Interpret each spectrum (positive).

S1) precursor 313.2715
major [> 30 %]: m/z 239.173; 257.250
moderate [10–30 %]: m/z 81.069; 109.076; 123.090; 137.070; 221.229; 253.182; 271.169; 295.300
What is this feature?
Best ion formula, uncertain: C19H37O3+. Some main peaks are unassigned, so the spectrum may be mixed. RT 55.8 min.

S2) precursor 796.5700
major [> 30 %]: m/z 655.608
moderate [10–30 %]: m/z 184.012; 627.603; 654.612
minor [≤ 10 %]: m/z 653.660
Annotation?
Best ion formula, uncertain: C45H81NO8P+. The selected precursor is its M+2 isotope peak. RT 54.6 min.

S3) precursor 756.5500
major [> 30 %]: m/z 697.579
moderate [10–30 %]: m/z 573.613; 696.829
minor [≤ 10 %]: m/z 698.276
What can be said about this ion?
Best ion formula, uncertain: C42H79NO8P+. RT 54.3 min.

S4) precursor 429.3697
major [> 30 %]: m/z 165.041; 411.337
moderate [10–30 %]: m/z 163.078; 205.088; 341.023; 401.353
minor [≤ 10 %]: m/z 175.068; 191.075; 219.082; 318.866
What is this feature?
Ion formula C29H49O2+; adduct and structure open. This scan alone may not settle the call. Some main peaks are unassigned, so the spectrum may be mixed. RT 50.2 min.

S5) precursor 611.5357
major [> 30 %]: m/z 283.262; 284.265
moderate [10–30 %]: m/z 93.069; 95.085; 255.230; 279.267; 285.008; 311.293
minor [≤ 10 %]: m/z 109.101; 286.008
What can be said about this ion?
Low-mass fragments fit 109.101 C8H13+, 95.085 C7H11+, 93.069 C7H9+. No formula scored well. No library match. RT 55.4 min.

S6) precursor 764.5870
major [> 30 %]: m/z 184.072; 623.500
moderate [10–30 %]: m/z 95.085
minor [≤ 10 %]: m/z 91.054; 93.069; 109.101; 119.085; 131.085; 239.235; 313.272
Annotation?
Low-mass fragments fit 131.085 C10H11+, 119.085 C9H11+, 109.101 C8H13+, 95.085 C7H11+, 93.069 C7H9+, 91.054 C7H7+. No formula scored well. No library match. RT 48.7 min.

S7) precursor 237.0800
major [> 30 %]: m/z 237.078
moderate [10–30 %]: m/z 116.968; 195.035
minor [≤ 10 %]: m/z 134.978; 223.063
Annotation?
Likely calcium adduct ion: CaC8H21O3S+. (p = 0.93). RT 53.9 min.

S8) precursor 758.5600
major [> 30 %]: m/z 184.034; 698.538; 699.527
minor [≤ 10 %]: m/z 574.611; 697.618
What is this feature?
Tentatively the lipid PC O-32:0;O (C40H82NO8P, [M+Na]+). This ion alone may not settle the call. (p = 0.57). RT 55.1 min.

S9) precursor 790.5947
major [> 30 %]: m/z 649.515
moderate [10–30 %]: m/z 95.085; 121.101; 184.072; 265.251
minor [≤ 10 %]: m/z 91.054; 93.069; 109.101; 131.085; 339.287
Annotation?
Low-mass fragments fit 131.085 C10H11+, 121.101 C9H13+, 109.101 C8H13+, 95.085 C7H11+, 93.069 C7H9+, 91.054 C7H7+. No formula scored well. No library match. RT 49.5 min.

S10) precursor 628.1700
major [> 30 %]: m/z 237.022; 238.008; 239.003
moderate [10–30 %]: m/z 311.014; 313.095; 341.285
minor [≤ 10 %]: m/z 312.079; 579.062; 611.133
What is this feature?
No formula scored well. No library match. RT 50.2 min.

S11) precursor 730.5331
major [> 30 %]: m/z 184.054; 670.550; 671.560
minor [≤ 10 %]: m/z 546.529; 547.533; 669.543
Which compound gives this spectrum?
Best ion formula, uncertain: C40H77NO8P+. Some main peaks are unassigned, so the spectrum may be mixed. RT 48.0 min.

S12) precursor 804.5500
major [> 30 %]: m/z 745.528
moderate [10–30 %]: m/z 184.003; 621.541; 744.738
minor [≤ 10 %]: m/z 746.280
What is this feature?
Best ion formula, uncertain: C44H80NNaO8P+. This scan alone may not settle the call. Some main peaks are unassigned, so the spectrum may be mixed. RT 47.0 min.

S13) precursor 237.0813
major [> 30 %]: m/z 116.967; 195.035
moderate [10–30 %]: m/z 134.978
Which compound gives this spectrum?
Likely calcium adduct ion: CaC8H21O3S+. (p = 0.93). RT 45.9 min.

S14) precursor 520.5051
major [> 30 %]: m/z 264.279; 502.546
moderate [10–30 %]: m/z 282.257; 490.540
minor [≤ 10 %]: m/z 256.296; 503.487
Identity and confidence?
Ion formula C34H66NO2+; adduct and structure open. This scan alone may not settle the call. Some main peaks are unassigned, so the spectrum may be mixed. RT 48.6 min.

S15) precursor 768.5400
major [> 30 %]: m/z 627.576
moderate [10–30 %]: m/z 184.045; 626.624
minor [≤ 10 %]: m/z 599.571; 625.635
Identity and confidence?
Best ion formula, uncertain: C43H77NO8P+. The selected precursor is its M+2 isotope peak. RT 50.6 min.

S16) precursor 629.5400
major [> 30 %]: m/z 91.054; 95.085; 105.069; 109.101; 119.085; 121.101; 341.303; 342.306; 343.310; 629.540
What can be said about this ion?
Low-mass fragments fit 121.101 C9H13+, 119.085 C9H11+, 109.101 C8H13+, 105.069 C8H9+, 95.085 C7H11+, 91.054 C7H7+. Commonly read as 91.054 (benzyl or tropylium), though other structures fit. No formula scored well. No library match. RT 45.6 min.

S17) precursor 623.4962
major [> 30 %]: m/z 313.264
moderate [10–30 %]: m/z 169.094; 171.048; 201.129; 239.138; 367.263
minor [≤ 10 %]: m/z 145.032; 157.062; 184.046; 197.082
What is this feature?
Ion formula C41H67O4+; adduct and structure open. This scan alone may not settle the call. Some main peaks are unassigned, so the spectrum may be mixed. RT 49.1 min.

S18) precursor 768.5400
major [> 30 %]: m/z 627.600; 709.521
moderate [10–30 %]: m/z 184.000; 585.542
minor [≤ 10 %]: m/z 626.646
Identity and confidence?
Best ion formula, uncertain: C43H77NO8P+. The selected precursor is its M+2 isotope peak. RT 51.9 min.

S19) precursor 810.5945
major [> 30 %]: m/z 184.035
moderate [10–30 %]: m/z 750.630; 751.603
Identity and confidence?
Best ion formula, uncertain: C46H85NO8P+. Class: Glycerophospholipids. (p = 0.77). RT 55.5 min.
Peak formulas, by exact mass: m/z 184.035 C8H8O5+•

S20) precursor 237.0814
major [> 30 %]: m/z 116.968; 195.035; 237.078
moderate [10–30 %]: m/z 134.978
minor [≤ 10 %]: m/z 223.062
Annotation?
Likely calcium adduct ion: CaC8H21O3S+. (p = 0.93). RT 55.0 min.

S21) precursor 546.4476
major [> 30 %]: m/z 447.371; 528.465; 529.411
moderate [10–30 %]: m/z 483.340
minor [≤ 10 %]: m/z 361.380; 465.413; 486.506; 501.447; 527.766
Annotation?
Best ion formula, uncertain: C34H60NO4+. This scan alone may not settle the call. RT 46.7 min.

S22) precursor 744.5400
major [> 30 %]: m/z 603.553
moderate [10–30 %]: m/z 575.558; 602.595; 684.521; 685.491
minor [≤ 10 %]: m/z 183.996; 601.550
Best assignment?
Ion formula C41H77NO8P+; adduct and structure open. The selected precursor is its M+2 isotope peak. RT 51.2 min.

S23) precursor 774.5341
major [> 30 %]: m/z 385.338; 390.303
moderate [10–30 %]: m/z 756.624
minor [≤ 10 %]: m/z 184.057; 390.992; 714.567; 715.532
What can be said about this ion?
Ion formula C45H77NO7P+; adduct and structure open. Class: Glycerophospholipids. This scan alone may not settle the call. (p = 0.96). RT 52.7 min.

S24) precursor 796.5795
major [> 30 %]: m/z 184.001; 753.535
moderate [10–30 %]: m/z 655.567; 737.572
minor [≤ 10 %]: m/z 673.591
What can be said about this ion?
Best ion formula, uncertain: C45H83NO8P+. RT 51.7 min.

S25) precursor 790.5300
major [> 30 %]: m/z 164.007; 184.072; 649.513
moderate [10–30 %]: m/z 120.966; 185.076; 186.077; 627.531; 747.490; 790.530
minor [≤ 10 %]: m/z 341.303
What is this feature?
Best ion formula, uncertain: C43H78NNaO8P+. Class: Glycerophospholipids. This scan alone may not settle the call. (p = 0.80). RT 54.8 min.
Peak formulas, by exact mass: m/z 164.007 C2H8NNaO4P+ | m/z 341.303 C21H41O3+ | m/z 649.513 C41H70NaO4+ | m/z 747.490 C41H73NaO8P+ (loss of C2H5N) | m/z 790.530 C43H78NNaO8P+ precursor

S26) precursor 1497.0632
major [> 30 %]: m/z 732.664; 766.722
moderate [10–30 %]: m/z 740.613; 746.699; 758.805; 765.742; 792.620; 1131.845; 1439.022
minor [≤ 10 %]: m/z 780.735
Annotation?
Best ion formula, uncertain: C82H152N3O16P2+. This ion alone may not settle the call. Some main peaks are unassigned, so the spectrum may be mixed. RT 49.9 min.

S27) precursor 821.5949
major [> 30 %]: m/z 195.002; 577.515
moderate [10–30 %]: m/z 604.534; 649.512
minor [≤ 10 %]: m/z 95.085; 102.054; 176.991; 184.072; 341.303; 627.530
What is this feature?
Low-mass fragments fit 102.054 C4H8NO2+, 95.085 C7H11+. No formula scored well. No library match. RT 45.7 min.

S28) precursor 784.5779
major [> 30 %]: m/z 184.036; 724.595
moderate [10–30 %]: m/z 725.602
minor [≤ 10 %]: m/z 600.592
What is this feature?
C44H83NO8P+; most likely C44H82NO8P as [M+H]+. No structure assigned. This scan alone may not settle the call. (p = 0.75). RT 53.0 min.
Peak formulas, by exact mass: m/z 184.036 C4H11NO5P+ | m/z 600.592 C37H78NO4+

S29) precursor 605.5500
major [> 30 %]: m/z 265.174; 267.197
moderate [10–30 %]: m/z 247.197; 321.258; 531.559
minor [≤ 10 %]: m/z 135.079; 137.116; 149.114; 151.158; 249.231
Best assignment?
Ion formula C39H73O4+; adduct and structure open. This scan alone may not settle the call. RT 49.5 min.

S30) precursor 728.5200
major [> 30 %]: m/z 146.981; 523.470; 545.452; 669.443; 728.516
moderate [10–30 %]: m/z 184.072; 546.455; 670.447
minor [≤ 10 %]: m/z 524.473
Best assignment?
C38H76NNaO8P+; most likely C38H76NO8P as [M+Na]+. No structure assigned. Class: Glycerophospholipids. (p = 0.89). RT 47.8 min.
Peak formulas, by exact mass: m/z 146.981 C2H5NaO4P+ | m/z 669.443 C35H67NaO8P+ (loss of C3H9N) | m/z 728.516 C38H76NNaO8P+ precursor

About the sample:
Species: Mus musculus
MS platform: LTQ Orbitrap Velos
Study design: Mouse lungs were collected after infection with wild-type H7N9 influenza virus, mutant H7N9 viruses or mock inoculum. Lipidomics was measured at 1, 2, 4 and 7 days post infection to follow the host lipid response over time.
Time: 7 days
Method: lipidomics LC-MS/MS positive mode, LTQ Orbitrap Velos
Material: lung
Project: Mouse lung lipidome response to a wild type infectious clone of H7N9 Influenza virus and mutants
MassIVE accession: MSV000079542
